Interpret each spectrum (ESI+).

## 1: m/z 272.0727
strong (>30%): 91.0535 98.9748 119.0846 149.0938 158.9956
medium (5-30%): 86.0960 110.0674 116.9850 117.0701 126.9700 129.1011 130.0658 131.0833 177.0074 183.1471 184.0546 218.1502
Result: Low-mass fragments fit 119.0846 C9H11+, 117.0701 C9H9+, 91.0535 C7H7+, 86.0960 C5H12N+. It comes off at 3.4 min.

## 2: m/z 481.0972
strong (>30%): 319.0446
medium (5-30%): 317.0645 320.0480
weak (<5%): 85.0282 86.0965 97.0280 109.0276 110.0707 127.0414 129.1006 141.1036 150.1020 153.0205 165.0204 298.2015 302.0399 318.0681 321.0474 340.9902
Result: [M+H]+ of C21H20O13; a weak lead is myricetin 4'-O-glucopyranoside, O=c1c(O)c(-c2cc(O)c(OC3OC(CO)C(O)C(O)C3O)c(O)c2)oc2cc(O)cc(O)c12 or something close to it. Likely class: Flavonoids. Confidence 0.51. It comes off at 3.8 min.
Fragment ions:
317.0645 C16H13O7+
319.0446 C15H11O8+

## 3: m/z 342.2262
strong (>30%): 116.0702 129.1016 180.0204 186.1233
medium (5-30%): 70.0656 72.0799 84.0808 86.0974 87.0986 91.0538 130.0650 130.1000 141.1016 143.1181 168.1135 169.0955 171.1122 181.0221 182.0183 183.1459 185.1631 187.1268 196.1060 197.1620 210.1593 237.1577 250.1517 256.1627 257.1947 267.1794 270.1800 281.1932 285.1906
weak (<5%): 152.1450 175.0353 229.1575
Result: Ion formula probably C18H32NO5+. This spectrum alone may not be enough to confirm it. It comes off at 3.6 min.

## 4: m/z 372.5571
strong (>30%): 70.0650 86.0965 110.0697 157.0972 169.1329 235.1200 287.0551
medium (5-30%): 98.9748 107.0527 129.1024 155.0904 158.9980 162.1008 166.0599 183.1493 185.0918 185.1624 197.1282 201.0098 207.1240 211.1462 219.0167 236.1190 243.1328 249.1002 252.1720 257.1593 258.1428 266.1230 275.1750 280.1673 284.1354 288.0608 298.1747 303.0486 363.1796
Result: Low-mass fragments fit 129.1024 C6H13N2O+, 86.0965 C5H12N+, 70.0650 C4H8N+. It comes off at 3.8 min.

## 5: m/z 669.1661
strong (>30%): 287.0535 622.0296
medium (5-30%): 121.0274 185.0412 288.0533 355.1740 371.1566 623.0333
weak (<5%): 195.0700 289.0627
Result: Ion formula probably C29H33O18+. Some main peaks are unassigned, so the spectrum may be mixed. It comes off at 3.9 min.

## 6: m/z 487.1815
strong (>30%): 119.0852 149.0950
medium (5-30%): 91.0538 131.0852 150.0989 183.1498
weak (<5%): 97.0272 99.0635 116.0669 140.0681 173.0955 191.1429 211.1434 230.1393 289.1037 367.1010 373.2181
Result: Low-mass fragments fit 131.0852 C10H11+, 119.0852 C9H11+, 91.0538 C7H7+. It comes off at 3.4 min.

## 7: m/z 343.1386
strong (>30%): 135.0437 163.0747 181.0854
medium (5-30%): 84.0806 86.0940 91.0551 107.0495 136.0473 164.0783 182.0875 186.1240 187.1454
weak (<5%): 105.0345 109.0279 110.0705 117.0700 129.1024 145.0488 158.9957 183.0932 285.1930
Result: Losses from the precursor: C6H10O5 to 181.0854, C6H12O6 to 163.0747. Low-mass fragments fit 107.0495 C7H7O+, 84.0806 C5H10N+. It comes off at 3.7 min.

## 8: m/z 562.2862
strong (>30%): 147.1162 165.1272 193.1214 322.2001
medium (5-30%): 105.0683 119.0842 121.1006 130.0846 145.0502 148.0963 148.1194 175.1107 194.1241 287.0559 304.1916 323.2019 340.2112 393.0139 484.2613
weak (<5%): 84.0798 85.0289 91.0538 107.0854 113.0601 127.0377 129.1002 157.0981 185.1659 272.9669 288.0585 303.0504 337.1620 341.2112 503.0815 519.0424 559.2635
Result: Ion formula probably C26H44NO12+. Confidence 0.72. It comes off at 3.8 min.
Fragment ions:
119.0842 C9H11+
121.1006 C9H13+
130.0846 C6H12NO2+
147.1162 C11H15+
148.0963 C6H14NO3+
165.1272 C11H17O+
175.1107 C12H15O+
193.1214 C12H17O2+
304.1916 C18H26NO3+
322.2001 C18H28NO4+
340.2112 C18H30NO5+

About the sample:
Source given for the study: food metagenome
Instrument: maXis
Preparation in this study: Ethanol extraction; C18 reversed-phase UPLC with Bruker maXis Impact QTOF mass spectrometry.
Run details: extract: ethanol; method: C18 RP-UPLC, Bruker maXis Impact QTOF; material: food
Project: ONR - Human Diet - QTOF
